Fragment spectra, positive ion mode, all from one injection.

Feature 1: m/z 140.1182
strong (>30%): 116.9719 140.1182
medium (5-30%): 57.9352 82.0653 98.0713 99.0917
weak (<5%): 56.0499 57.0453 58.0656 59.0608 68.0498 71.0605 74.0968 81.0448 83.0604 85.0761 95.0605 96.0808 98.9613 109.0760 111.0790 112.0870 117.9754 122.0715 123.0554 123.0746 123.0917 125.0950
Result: Ion formula probably C7H14N3+. RT 9.0 min.

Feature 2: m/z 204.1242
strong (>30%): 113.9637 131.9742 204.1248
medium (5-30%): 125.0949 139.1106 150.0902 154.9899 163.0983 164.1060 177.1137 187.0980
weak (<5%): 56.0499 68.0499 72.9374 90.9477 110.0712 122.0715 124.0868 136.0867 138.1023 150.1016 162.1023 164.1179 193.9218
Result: Ion formula probably C10H14N5+. This spectrum alone may not be enough to confirm it. RT 9.1 min.

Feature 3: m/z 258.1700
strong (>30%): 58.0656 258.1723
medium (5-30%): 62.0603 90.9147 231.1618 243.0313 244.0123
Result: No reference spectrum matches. Formula candidates: C13H24NO4+, score 0.29. Small ions: 62.0603 C2H8NO+, 58.0656 C3H8N+. RT 9.1 min.

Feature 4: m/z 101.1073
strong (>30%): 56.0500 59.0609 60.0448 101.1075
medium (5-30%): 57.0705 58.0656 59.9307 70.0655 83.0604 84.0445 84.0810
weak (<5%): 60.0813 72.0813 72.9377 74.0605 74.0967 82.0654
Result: Ion C5H13N2+, likely [M+H]+ of C5H12N2; structure open. (p = 0.86). RT 9.2 min.
Annotated peaks: 56.0500 C3H6N+; 57.0705 C4H9+; 58.0656 C3H8N+; 59.0609 C2H7N2+; 60.0813 C3H10N+; 70.0655 C4H8N+; 74.0967 C4H12N+; 84.0810 C5H10N+; 101.1075 precursor

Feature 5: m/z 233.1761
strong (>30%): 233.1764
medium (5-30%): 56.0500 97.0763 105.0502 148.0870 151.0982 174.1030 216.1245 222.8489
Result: Ion formula probably C13H21N4+. (p = 0.66). RT 9.2 min.
Annotated peaks: 56.0500 C3H6N+; 97.0763 C5H9N2+; 148.0870 C8H10N3+; 151.0982 C7H11N4+; 174.1030 C10H12N3+; 233.1764 precursor

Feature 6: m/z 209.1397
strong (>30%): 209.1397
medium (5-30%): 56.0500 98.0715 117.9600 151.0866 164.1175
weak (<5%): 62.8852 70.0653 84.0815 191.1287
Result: The ion is C10H17N4O+. Another ion of the same compound would help confirm this. (p = 0.93). RT 9.2 min.
Annotated peaks: 56.0500 C3H6N+; 70.0653 C4H8N+; 84.0815 C5H10N+; 98.0715 C4H8N3+; 151.0866 C8H11N2O+; 164.1175 C9H14N3+; 191.1287 C10H15N4+; 209.1397 precursor

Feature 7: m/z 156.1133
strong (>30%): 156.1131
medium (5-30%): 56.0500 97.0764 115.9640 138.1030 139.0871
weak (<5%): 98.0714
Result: Ion C7H14N3O+, likely [M+H]+ of C7H13N3O; structure open. (p = 0.90). RT 9.3 min.
Annotated peaks: 56.0500 C3H6N+; 97.0764 C5H9N2+; 98.0714 C4H8N3+; 138.1030 C7H12N3+; 139.0871 C7H11N2O+; 156.1131 precursor
Chance of each structure for C7H13N3O [M+H]+: 0.12 N-[2-[(5S)-4,5-dihydro-1H-imidazol-5-yl]ethyl]acetamide, CC(=O)NCCC1CN=CN1; 0.06 3,5,5-trimethyl-4H-pyrazole-1-carboxamide, CC1=NN(C(N)=O)C(C)(C)C1; 0.04 CC(=O)NN=C1CCNCC1 (in silico); 0.03 OC1CNC2=NCCCN2C1 (in silico); 0.75 other

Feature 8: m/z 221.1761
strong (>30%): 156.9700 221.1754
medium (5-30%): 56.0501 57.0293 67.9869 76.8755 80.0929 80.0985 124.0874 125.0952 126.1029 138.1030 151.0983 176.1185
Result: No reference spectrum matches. No confident formula. Losses from the precursor: C2H7N to 176.1185. Small ions: 126.1029 C6H12N3+, 56.0501 C3H6N+. RT 9.3 min.

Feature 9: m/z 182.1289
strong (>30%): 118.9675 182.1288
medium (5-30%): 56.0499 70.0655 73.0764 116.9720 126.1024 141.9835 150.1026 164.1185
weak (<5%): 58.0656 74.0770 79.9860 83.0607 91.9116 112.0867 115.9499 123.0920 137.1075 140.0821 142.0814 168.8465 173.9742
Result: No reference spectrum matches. No confident formula. Losses from the precursor: H2O to 164.1185, CH4O to 150.1026. Small ions: 164.1185 C9H14N3+, 150.1026 C8H12N3+, 140.0821 C6H10N3O+, 137.1075 C8H13N2+, 126.1024 C6H12N3+, 123.0920 C7H11N2+, 112.0867 C5H10N3+, 83.0607 C4H7N2+, 73.0764 C3H9N2+, 70.0655 C4H8N+, 58.0656 C3H8N+, 56.0499 C3H6N+. RT 9.3 min.

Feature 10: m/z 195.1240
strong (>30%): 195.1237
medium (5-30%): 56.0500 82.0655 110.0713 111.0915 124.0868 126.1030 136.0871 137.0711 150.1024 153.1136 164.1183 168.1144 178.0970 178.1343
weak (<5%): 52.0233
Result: Ion formula probably C9H15N4O+. (p = 0.76). RT 9.4 min.
Annotated peaks: 56.0500 C3H6N+; 82.0655 C5H8N+; 110.0713 C5H8N3+; 111.0915 C6H11N2+; 124.0868 C6H10N3+; 126.1030 C6H12N3+; 136.0871 C7H10N3+; 137.0711 C7H9N2O+; 150.1024 C8H12N3+; 153.1136 C7H13N4+; 178.0970 C9H12N3O+; 195.1237 precursor
Chance of each structure for C9H14N4O [M+H]+: 0.04 Cc1cn2c(n1)N(C)C(=O)C(N)CC2; 0.04 Cc1ncc2n1CCC(N)C(=O)N2C; 0.04 Cc1ncn2c1N(C)C(=O)C(N)CC2; 0.04 Cc1cnc2n1CCC(N)C(=O)N2C; 0.84 other

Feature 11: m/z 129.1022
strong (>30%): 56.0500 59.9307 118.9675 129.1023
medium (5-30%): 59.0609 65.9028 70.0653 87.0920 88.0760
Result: Ion C6H13N2O+, likely [M+H]+ of C6H12N2O; structure open. (p = 0.88). RT 9.7 min.
Annotated peaks: 56.0500 C3H6N+; 59.0609 C2H7N2+; 70.0653 C4H8N+; 87.0920 C4H11N2+; 88.0760 C4H10NO+; 129.1023 precursor

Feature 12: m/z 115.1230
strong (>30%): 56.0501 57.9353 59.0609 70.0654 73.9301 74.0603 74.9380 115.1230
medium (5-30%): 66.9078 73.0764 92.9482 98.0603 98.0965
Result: Ion C6H15N2+, likely [M+H]+ of C6H14N2; structure open. RT 9.8 min.

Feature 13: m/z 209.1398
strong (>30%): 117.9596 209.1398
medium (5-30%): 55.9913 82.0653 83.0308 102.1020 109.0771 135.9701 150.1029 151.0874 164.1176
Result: The ion is C10H17N4O+. Another ion of the same compound would help confirm this. RT 10.2 min.

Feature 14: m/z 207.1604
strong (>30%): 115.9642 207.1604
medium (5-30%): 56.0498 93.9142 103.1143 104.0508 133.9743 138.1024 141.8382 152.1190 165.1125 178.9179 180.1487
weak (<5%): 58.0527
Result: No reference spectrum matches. No confident formula. Small ions: 138.1024 C7H12N3+, 56.0498 C3H6N+. RT 10.6 min.

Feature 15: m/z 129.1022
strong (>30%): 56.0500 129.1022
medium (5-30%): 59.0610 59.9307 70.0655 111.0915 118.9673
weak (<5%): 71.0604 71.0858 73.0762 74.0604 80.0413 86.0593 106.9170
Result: Ion C6H13N2O+, likely [M+H]+ of C6H12N2O; structure open. (p = 0.86). RT 10.7 min.
Annotated peaks: 56.0500 C3H6N+; 59.0610 C2H7N2+; 70.0655 C4H8N+; 71.0604 C3H7N2+; 71.0858 C5H11+; 73.0762 C3H9N2+; 74.0604 C3H8NO+; 86.0593 C4H8NO+; 111.0915 C6H11N2+; 129.1022 precursor

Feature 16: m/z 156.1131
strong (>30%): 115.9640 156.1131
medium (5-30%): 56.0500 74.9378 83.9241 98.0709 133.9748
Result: The ion is C7H14N3O+. Another ion of the same compound would help confirm this. RT 10.9 min.

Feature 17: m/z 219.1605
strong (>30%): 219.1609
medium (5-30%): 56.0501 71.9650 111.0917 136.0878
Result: Ion C12H19N4+, likely [M+H]+ of C12H18N4; structure open. (p = 0.76). RT 11.5 min.
Annotated peaks: 56.0501 C3H6N+; 111.0917 C6H11N2+; 136.0878 C7H10N3+; 219.1609 precursor

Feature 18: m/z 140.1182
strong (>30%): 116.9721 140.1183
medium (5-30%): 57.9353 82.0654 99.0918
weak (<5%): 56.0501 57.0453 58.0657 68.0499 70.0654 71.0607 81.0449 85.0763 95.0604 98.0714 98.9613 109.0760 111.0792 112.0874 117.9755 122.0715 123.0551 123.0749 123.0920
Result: Ion formula probably C7H14N3+. RT 11.7 min.

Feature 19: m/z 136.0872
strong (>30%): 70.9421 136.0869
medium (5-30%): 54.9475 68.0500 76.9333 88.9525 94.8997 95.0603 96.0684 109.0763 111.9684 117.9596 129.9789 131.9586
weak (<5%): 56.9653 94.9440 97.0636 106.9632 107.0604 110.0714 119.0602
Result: The ion is C7H10N3+. A better scan would help confirm this. RT 12.0 min.

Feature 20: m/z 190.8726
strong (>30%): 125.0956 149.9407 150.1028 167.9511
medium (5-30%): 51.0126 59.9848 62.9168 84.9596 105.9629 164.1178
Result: Reads as inorganic or metal-containing ion. (p = 0.65). RT 12.1 min.

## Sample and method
Organism or sample type: Mus musculus
Mass spectrometer: Q Exactive
Preparation in this study: Plasma extracted with 80% methanol, lyophilized, resuspended in 50% methanol; 5 µL injected on C18 reverse-phase UHPLC, Q Exactive, positive mode, data-dependent MS/MS.
Treatment: heat-killed Mycobacterium vaccae immunization
Social defeat: no (home cage control)
Method: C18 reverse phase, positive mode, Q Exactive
Setting: normal light:dark cycle
Latitude and longitude as deposited: 40.10 N, 107.25 W
Time: day 64
Strain: C57BL/6N
Material: blood plasma
Title: ONR Primary - plasma
